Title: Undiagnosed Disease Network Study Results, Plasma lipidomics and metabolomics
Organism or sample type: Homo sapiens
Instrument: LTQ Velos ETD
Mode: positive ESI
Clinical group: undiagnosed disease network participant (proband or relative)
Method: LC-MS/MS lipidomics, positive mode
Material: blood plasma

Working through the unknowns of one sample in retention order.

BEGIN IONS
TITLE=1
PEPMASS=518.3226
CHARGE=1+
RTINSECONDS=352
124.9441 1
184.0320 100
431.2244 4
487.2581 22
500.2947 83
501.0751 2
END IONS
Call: Ion formula C26H49NO7P+; adduct and structure open. A better scan would help confirm this. Much of the strong signal is not assigned to this ion.

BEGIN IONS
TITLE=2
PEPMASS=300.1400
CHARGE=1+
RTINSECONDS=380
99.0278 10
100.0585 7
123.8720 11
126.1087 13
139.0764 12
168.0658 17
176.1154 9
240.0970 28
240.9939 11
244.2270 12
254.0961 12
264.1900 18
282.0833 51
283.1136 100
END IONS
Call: Losses from the precursor: NH3 to 283.1136. No confident formula. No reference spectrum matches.

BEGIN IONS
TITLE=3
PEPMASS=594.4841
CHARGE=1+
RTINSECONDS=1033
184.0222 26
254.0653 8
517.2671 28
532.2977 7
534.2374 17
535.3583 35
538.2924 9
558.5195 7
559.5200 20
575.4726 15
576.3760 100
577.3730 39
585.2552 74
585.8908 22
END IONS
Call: Ion formula C32H69NO6P+; adduct and structure open. A better scan would help confirm this. Much of the strong signal is not assigned to this ion.

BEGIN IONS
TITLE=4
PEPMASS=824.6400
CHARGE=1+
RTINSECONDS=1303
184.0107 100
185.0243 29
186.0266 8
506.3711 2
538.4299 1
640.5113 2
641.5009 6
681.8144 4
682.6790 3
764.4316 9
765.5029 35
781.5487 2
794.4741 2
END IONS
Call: Ion formula probably C48H89NO7P+. The selected precursor is its M+2 isotope peak.
